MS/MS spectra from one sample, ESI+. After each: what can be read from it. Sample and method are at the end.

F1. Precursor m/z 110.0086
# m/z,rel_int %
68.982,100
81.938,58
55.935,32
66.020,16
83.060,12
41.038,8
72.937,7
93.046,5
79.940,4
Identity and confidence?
Reads as inorganic or metal-containing ion. (p = 0.80).

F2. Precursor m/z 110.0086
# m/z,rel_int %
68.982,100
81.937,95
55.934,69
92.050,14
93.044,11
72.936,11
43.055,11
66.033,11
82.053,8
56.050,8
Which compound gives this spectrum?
Reads as inorganic or metal-containing ion. (p = 0.80).

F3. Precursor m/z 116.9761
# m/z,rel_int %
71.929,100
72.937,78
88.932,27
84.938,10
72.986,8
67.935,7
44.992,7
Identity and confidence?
Reads as inorganic or metal-containing ion. (p = 0.80).

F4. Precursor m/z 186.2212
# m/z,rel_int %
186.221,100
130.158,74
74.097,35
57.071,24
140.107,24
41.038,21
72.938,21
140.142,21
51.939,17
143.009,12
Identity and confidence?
Ion formula C12H28N+; adduct and structure open.

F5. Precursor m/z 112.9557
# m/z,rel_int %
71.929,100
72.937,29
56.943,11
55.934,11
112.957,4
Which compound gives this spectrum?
Reads as inorganic or metal-containing ion. (p = 0.80).

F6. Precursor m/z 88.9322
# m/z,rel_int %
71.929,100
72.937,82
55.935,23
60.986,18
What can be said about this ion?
Reads as inorganic or metal-containing ion. (p = 0.80).

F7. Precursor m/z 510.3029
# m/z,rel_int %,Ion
510.302,100,C23H40N7O6+ precursor
251.149,67,
110.071,18,C5H8N3+
223.156,17,C11H19N4O+
421.254,12,C20H33N6O4+ (C3H7NO2 lost)
492.283,8,
284.198,8,
86.097,7,
252.150,7,
207.106,6,
Best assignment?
Tentatively CC(C)CC(NC(=O)CNC(=O)C(CC(C)C)NC(=O)C(N)Cc1cnc[nH]1)C(=O)NC(C)C(=O)O or a related isomer (C23H39N7O6, [M+H]+). (p = 0.52).
Possible structures for C23H39N7O6 [M+H]+ (probability): CC(C)CC(NC(=O)CNC(=O)C(CC(C)C)NC(=O)C(N)Cc1cnc[nH]1)C(=O)NC(C)C(=O)O (0.32) | CCC(C)C(NC(=O)C(N)Cc1cnc[nH]1)C(=O)NCC(=O)NC(CC(C)C)C(=O)NC(C)C(=O)O (in silico) (0.03) | not listed (0.65)

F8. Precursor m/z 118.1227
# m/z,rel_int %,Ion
59.073,100,
58.066,74,C3H8N+ (C3H8O lost)
44.050,56,C2H6N+ (C4H10O lost)
72.081,34,C4H10N+ (C2H6O lost)
72.937,23,
45.034,23,C2H5O+ (C4H11N lost)
100.112,22,C6H14N+ (H2O lost)
118.122,13,C6H16NO+ precursor
74.096,12,C4H12N+ (C2H4O lost)
91.054,11,
Identity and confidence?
Likely N,N-Diethylethanolamine, CCN(CC)CCO (C6H15NO, [M+H]+). (p = 0.79).
Possible structures for C6H15NO [M+H]+ (probability): N,N-Diethylethanolamine, CCN(CC)CCO (0.79) | not listed (0.21)

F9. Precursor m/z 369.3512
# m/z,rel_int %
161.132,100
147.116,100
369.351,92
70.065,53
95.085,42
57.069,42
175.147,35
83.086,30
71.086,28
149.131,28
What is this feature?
Small ions: 161.132 C12H17+, 147.116 C11H15+, 95.085 C7H11+, 70.065 C4H8N+, 57.069 C4H9+. Commonly read as 70.065 (proline immonium), though other structures fit.

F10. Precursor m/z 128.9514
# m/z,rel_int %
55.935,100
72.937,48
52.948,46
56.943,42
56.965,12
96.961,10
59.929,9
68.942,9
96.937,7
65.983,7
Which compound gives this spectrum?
Reads as inorganic or metal-containing ion. (p = 0.80).

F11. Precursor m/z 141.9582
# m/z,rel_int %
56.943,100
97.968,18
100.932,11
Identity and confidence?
Reads as inorganic or metal-containing ion. (p = 0.80).

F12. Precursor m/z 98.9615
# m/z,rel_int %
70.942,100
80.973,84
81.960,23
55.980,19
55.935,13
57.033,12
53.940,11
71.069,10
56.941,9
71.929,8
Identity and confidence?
Reads as inorganic or metal-containing ion. (p = 0.80).

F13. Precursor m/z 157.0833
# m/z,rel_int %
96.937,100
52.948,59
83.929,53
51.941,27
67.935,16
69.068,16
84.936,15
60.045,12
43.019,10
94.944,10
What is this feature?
Reads as inorganic or metal-containing ion. (p = 0.80).

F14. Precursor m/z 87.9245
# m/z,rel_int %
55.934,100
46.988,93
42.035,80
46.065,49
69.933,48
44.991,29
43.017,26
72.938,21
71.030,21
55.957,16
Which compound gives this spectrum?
Reads as inorganic or metal-containing ion. (p = 0.80).

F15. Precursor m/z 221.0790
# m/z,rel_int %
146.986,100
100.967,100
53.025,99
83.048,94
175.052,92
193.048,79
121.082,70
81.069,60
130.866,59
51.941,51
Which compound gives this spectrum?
Losses from the precursor: C2H4 to 193.048. Small ions: 81.069 C6H9+.

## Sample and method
Organism: Homo sapiens
Instrument: 6545 Q-TOF LC/MS
Project: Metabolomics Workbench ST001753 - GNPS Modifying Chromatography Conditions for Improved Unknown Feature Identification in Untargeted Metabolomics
